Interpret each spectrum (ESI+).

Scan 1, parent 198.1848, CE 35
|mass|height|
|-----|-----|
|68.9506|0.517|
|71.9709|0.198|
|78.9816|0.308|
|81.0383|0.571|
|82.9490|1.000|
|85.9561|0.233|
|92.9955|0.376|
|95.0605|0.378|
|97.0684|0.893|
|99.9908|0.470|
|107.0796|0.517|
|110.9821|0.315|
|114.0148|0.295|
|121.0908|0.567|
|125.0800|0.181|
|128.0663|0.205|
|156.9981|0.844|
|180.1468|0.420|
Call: Ion formula probably C12H24NO+. Some main peaks are unassigned, so the spectrum may be mixed. Eluted at 550 s.

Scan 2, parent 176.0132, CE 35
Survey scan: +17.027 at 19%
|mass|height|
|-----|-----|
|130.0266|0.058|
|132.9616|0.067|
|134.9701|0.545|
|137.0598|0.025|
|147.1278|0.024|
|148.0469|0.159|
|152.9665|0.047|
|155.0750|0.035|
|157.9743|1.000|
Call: Likely inorganic or metal-containing ion. Eluted at 520 s.

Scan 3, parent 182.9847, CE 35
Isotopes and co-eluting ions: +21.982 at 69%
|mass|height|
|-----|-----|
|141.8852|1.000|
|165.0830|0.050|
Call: Likely inorganic or metal-containing ion. Eluted at 529 s.

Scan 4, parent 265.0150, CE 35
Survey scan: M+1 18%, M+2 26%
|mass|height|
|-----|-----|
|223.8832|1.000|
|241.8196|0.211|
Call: Likely inorganic or metal-containing ion. This scan alone may not settle the call. Eluted at 556 s.

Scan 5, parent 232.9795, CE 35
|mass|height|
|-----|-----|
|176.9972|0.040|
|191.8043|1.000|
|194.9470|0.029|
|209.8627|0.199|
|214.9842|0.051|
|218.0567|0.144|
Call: Likely inorganic or metal-containing ion. Eluted at 543 s.

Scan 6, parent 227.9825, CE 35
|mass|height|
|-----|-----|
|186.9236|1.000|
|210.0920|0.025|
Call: Likely inorganic or metal-containing ion. This scan alone may not settle the call. Eluted at 547 s.

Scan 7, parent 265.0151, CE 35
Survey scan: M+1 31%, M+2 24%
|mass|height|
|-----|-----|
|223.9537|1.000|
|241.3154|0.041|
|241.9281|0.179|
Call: Likely inorganic or metal-containing ion. This scan alone may not settle the call. Eluted at 555 s.

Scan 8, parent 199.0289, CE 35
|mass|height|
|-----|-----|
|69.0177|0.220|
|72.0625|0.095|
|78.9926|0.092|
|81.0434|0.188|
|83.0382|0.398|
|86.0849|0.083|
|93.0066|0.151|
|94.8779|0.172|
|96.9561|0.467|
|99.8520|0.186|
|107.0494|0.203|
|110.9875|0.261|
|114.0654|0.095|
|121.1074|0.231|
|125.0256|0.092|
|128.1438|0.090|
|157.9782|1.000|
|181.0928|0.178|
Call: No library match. No formula scored well. By mass alone: 107.0494 C7H7O+. Eluted at 516 s.

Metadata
Listed for the study as a whole: Petroselinum crispum, blank sample
Acquired on: LTQ-FT (Thermo Fisher Scientific)
Run details: tissue: shoot; organism: Petroselinum crispum; cultivar: Paramount; treatment: cultivation shelf grown
Data set: LC-MS analysis of parsley
